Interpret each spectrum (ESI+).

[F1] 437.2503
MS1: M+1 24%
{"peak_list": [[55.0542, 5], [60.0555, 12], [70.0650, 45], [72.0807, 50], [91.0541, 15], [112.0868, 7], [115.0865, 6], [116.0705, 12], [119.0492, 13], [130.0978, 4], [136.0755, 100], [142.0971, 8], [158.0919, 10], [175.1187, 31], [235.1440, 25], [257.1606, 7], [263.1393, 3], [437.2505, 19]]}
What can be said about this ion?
[M+H]+ of C20H32N6O5; a weak lead is Tyr-Val-Arg, CC(C)C(NC(=O)C(N)Cc1ccc(O)cc1)C(=O)NC(CCCN=C(N)N)C(=O)O or something close to it. tR 10.6 min. CE 50.
Candidates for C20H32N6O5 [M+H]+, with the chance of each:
- Tyr-Val-Arg, CC(C)C(NC(=O)C(N)Cc1ccc(O)cc1)C(=O)NC(CCCN=C(N)N)C(=O)O (0.24)
- something else (0.76)
Annotated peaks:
- m/z 437.2505 C20H33N6O5+ (precursor)
- m/z 257.1606 C11H21N4O3+
- m/z 235.1440 C13H19N2O2+
- m/z 175.1187 C6H15N4O2+
- m/z 158.0919 C6H12N3O2+
- m/z 142.0971 C6H12N3O+
- m/z 136.0755 C8H10NO+
- m/z 130.0978 C5H12N3O+
- m/z 119.0492 C8H7O+
- m/z 116.0705 C5H10NO2+
- m/z 115.0865 C5H11N2O+
- m/z 112.0868 C5H10N3+
- m/z 91.0541 C7H7+
- m/z 72.0807 C4H10N+
- m/z 70.0650 C4H8N+
- m/z 55.0542 C4H7+

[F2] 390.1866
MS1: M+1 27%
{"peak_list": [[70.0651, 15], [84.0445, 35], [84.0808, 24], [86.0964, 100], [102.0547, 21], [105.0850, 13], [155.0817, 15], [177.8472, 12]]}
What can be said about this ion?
C16H28N3O8+; most likely C16H27N3O8 as [M+H]+. No structure assigned. tR 10.6 min. CE 50.
Candidates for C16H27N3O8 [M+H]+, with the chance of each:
- Leu-Glu-Glu, CC(C)CC(N)C(=O)NC(CCC(=O)O)C(=O)NC(CCC(=O)O)C(=O)O (0.17)
- Ile-Glu-Glu, CCC(C)C(N)C(=O)NC(CCC(=O)O)C(=O)NC(CCC(=O)O)C(=O)O (0.08)
- something else (0.75)
Annotated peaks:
- m/z 155.0817 C7H11N2O2+
- m/z 102.0547 C4H8NO2+
- m/z 86.0964 C5H12N+
- m/z 84.0808 C5H10N+
- m/z 84.0445 C4H6NO+
- m/z 70.0651 C4H8N+

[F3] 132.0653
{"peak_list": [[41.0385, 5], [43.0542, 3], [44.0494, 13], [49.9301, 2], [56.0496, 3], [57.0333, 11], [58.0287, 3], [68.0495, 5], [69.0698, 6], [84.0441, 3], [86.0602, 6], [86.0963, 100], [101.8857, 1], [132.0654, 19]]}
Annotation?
Ion formula C5H10NO3+; adduct and structure open. Some main peaks are unassigned, so the spectrum may be mixed. The spectrum may be mixed. tR 10.6 min. CE 50.

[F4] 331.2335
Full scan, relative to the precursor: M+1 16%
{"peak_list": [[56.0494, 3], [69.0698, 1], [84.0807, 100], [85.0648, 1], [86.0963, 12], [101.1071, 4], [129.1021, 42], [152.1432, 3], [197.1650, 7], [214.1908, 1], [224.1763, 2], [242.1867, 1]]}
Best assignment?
[M+H]+ of C15H30N4O4; a weak lead is Lys-Ala-Leu, CC(C)CC(NC(=O)C(C)NC(=O)C(N)CCCCN)C(=O)O or something close to it. tR 10.6 min. CE 50.
Candidates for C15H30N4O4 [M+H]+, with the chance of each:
- Lys-Ala-Ile, CCC(C)C(NC(=O)C(C)NC(=O)C(N)CCCCN)C(=O)O (0.30)
- Lys-Ala-Leu, CC(C)CC(NC(=O)C(C)NC(=O)C(N)CCCCN)C(=O)O (0.12)
- Lys-Ile-Ala, CCC(C)C(NC(=O)C(N)CCCCN)C(=O)NC(C)C(=O)O (0.05)
- something else (0.53)
Annotated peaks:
- m/z 197.1650 C11H21N2O+
- m/z 129.1021 C6H13N2O+
- m/z 86.0963 C5H12N+
- m/z 84.0807 C5H10N+

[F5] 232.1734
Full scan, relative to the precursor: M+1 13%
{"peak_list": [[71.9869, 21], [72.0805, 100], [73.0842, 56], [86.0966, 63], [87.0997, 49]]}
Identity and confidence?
[M+H]+ of C11H22N2O3; a weak lead is ValylIsoleucine, CCC(C)C(NC(=O)C(N)C(C)C)C(=O)O or something close to it. What was isolated is the M+1 isotope of that ion. tR 10.6 min. CE 50.

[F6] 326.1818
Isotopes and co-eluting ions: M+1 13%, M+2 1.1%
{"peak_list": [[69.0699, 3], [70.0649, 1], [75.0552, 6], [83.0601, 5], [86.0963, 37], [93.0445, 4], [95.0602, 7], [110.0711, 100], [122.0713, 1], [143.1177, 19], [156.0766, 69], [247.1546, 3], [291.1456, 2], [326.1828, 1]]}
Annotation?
[M+H]+ of C14H23N5O4; a weak lead is CCC(C)C(NC(=O)CN)C(=O)NC(Cc1cnc[nH]1)C(=O)O or something close to it. Class: Polypeptides. tR 10.6 min. CE 50.
Candidates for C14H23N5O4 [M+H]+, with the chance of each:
- CCC(C)C(NC(=O)CN)C(=O)NC(Cc1cnc[nH]1)C(=O)O (0.38)
- CC(C)CC(NC(=O)CN)C(=O)NC(Cc1cnc[nH]1)C(=O)O (0.05)
- something else (0.57)
Annotated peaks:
- m/z 326.1828 C14H24N5O4+ (precursor)
- m/z 156.0766 C6H10N3O2+
- m/z 143.1177 C7H15N2O+
- m/z 110.0711 C5H8N3+
- m/z 95.0602 C5H7N2+
- m/z 93.0445 C5H5N2+
- m/z 86.0963 C5H12N+
- m/z 83.0601 C4H7N2+
- m/z 75.0552 C2H7N2O+

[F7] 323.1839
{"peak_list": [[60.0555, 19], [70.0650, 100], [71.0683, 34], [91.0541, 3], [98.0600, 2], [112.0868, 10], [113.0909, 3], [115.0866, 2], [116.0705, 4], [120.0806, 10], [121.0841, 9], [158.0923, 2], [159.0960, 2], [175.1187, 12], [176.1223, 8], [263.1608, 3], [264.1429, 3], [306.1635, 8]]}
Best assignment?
Small ions: 120.0806 C8H10N+, 112.0868 C5H10N3+, 70.0650 C4H8N+. Commonly read as 70.0650 (proline immonium), though other structures fit. No confident formula. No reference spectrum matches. The spectrum may be mixed. tR 10.6 min. CE 50.

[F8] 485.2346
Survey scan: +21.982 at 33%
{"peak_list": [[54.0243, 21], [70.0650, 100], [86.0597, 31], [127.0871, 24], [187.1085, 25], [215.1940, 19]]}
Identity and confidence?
Best ion formula, uncertain: C20H33N6O8+. A better scan would help confirm this. tR 10.6 min. CE 50.
Annotated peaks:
- m/z 127.0871 C6H11N2O+
- m/z 86.0597 C4H8NO+
- m/z 70.0650 C4H8N+

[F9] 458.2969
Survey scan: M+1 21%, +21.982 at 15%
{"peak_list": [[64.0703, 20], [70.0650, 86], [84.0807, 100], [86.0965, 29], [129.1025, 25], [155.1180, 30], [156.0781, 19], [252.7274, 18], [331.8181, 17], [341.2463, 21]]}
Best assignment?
C21H40N5O6+; most likely C21H39N5O6 as [M+H]+. No structure assigned. tR 10.6 min. CE 50.
Annotated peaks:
- m/z 155.1180 C8H15N2O+
- m/z 129.1025 C6H13N2O+
- m/z 86.0965 C5H12N+
- m/z 84.0807 C5H10N+
- m/z 70.0650 C4H8N+

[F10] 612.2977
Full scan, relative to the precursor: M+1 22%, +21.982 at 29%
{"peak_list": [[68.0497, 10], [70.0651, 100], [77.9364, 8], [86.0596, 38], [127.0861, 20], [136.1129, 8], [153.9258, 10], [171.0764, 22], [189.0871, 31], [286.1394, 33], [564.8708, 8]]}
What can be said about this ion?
Best ion formula, uncertain: C26H42N7O10+. tR 10.6 min. CE 50.
Annotated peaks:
- m/z 286.1394 C12H20N3O5+
- m/z 171.0764 C7H11N2O3+
- m/z 136.1129 C9H14N+
- m/z 127.0861 C6H11N2O+
- m/z 86.0596 C4H8NO+
- m/z 70.0651 C4H8N+
- m/z 68.0497 C4H6N+

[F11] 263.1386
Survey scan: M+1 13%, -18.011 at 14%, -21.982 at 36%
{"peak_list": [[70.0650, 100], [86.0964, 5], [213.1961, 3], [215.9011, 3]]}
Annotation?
Best ion formula, uncertain: C14H19N2O3+. May be an in-source fragment. tR 10.6 min. CE 50.
Annotated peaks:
- m/z 86.0964 C5H12N+
- m/z 70.0650 C4H8N+

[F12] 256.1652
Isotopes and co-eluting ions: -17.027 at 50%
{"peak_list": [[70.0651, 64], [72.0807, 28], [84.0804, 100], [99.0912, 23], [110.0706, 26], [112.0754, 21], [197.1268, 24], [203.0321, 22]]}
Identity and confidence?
Best ion formula, uncertain: C12H22N3O3+. tR 10.6 min. CE 50.
Candidates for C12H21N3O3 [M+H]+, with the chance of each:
- Pyrrolysine, CC1CC=NC1C(=O)NCCCCC(N)C(=O)O (0.15)
- NC(CCCCNC(=O)C1CCCC=N1)C(=O)O (0.03)
- something else (0.82)
Annotated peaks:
- m/z 112.0754 C6H10NO+
- m/z 110.0706 C5H8N3+
- m/z 99.0912 C5H11N2+
- m/z 84.0804 C5H10N+
- m/z 72.0807 C4H10N+
- m/z 70.0651 C4H8N+

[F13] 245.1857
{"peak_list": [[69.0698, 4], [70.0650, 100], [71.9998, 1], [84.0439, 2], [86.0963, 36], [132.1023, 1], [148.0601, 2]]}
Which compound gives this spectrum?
C12H25N2O3+; most likely C12H24N2O3 as [M+H]+. No structure assigned. A better scan would help confirm this. The spectrum may be mixed. tR 10.6 min. CE 50.
Annotated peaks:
- m/z 86.0963 C5H12N+
- m/z 70.0650 C4H8N+
- m/z 69.0698 C5H9+

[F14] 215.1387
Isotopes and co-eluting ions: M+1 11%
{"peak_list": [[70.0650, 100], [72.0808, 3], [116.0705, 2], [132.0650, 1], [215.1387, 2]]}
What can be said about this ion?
Likely H-Pro-Val-OH, CC(C)C(NC(=O)C1CCCN1)C(=O)O or a close isomer (C10H18N2O3, [M+H]+). tR 10.6 min. CE 50.
Candidates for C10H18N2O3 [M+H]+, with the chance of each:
- H-Pro-Val-OH, CC(C)C(NC(=O)C1CCCN1)C(=O)O (0.78)
- something else (0.22)
Annotated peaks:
- m/z 215.1387 C10H19N2O3+ (precursor)
- m/z 70.0650 C4H8N+

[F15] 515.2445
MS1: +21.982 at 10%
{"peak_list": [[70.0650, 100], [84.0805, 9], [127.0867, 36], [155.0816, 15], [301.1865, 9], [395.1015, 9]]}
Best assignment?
Small ions: 155.0816 C7H11N2O2+, 127.0867 C6H11N2O+, 84.0805 C5H10N+, 70.0650 C4H8N+. Commonly read as 70.0650 (proline immonium), though other structures fit. No confident formula. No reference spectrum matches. tR 10.6 min. CE 50.

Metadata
Organism: Escherichia coli
Mass spectrometer: Thermo Orbitrap Exploris 240
This injection: strain: clinical isolate; time: 4 h; material: culture supernatant; treatment: untreated growth control
Title: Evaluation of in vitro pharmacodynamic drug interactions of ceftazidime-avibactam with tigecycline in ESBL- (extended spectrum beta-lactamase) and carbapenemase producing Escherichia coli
